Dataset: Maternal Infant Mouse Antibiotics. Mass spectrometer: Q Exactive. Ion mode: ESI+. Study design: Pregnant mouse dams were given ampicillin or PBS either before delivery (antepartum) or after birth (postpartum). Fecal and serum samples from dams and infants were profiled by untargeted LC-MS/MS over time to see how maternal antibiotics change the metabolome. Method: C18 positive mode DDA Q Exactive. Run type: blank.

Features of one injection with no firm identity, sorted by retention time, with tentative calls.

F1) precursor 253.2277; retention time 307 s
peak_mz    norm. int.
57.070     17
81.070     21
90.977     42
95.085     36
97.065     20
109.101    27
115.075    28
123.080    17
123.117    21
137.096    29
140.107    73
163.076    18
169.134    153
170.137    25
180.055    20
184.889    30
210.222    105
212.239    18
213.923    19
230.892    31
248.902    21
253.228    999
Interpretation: Best ion formula, uncertain: C15H29N2O+.
Assigned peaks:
- 57.070 = C4H9+ (C11H20N2O lost)
- 81.070 = C6H9+ (C9H20N2O lost)
- 95.085 = C7H11+ (C8H18N2O lost)
- 97.065 = C6H9O+ (C9H20N2 lost)
- 109.101 = C8H13+ (C7H16N2O lost)
- 123.080 = C8H11O+ (C7H18N2 lost)
- 123.117 = C9H15+ (C6H14N2O lost)
- 137.096 = C9H13O+ (C6H16N2 lost)
- 140.107 = C8H14NO+ (C7H15N lost)
- 169.134 = C9H17N2O+ (C6H12 lost)
- 210.222 = C14H28N+ (HNCO lost)
- 253.228 = precursor

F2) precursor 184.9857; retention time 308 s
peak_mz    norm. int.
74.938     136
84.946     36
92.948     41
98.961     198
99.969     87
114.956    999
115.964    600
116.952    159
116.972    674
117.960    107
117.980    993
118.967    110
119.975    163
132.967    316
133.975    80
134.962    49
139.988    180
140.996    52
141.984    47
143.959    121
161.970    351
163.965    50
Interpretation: Likely inorganic or metal-containing ion.

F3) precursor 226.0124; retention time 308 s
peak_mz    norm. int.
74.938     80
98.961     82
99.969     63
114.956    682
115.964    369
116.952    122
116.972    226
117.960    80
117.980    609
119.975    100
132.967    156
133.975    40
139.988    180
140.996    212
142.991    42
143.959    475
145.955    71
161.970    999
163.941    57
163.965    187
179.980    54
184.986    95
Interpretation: Likely inorganic or metal-containing ion.
